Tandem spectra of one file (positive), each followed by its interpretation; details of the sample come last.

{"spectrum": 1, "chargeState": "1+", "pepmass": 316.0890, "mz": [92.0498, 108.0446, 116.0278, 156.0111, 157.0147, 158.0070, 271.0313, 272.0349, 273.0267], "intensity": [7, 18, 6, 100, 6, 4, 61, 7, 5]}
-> Neutral losses: C2H7N to 271.0313. Small ions: 108.0446 C6H6NO+, 92.0498 C6H6N+. Retention 149 s.

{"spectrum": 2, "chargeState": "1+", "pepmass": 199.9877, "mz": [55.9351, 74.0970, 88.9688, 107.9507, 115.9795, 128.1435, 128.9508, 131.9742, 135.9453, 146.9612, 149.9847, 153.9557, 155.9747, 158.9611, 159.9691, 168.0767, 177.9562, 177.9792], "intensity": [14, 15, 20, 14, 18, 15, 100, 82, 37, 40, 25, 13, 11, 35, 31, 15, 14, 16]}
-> Likely inorganic or metal-containing ion. (p = 0.80). Retention 152 s.

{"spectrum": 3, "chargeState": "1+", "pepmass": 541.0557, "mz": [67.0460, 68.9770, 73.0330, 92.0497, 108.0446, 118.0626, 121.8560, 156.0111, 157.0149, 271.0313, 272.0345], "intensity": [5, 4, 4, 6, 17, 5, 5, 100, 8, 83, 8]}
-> Possibly a dimer of the ion at 271.0313. Small ions: 108.0446 C6H6NO+, 92.0497 C6H6N+. Retention 150 s.

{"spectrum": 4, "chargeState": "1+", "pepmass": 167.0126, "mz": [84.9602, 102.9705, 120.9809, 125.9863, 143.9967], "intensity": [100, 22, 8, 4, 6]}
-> Likely inorganic or metal-containing ion. (p = 0.80). Retention 151 s.

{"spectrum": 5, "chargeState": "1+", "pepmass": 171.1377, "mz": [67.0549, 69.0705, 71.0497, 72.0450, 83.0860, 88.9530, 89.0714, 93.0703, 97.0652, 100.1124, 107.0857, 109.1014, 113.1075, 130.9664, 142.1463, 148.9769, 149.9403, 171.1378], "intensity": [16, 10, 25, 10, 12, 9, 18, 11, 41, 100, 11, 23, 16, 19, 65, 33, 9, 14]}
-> C10H19O2+; most likely C10H18O2 as [M+H]+. No structure assigned. Much of the strong signal is not assigned to this ion. Retention 148 s.

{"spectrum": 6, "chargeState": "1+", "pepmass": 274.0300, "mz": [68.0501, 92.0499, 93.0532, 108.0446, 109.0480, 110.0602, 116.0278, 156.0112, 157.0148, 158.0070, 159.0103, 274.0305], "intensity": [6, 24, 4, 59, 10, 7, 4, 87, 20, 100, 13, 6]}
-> Small ions: 108.0446 C6H6NO+, 92.0499 C6H6N+. Retention 149 s.

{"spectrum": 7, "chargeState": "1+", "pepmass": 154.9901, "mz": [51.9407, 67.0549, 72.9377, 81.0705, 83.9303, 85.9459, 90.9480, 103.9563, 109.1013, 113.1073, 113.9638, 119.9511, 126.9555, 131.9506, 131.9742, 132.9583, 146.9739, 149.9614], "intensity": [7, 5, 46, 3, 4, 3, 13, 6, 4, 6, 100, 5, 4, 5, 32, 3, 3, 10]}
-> Likely inorganic or metal-containing ion. (p = 0.80). Retention 152 s.

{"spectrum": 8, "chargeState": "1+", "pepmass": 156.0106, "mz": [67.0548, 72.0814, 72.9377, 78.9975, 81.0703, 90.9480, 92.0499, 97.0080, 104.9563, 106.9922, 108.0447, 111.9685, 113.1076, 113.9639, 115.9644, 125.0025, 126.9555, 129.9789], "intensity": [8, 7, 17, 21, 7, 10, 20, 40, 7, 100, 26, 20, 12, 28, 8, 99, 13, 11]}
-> Best ion formula, uncertain: C6H6NO2S+. This scan alone may not settle the call. Much of the strong signal is not assigned to this ion. Retention 150 s.

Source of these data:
Acquired on: Q Exactive
Run type: pooled QC
Data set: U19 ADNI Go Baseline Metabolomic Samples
Keywords: plasma
Accession: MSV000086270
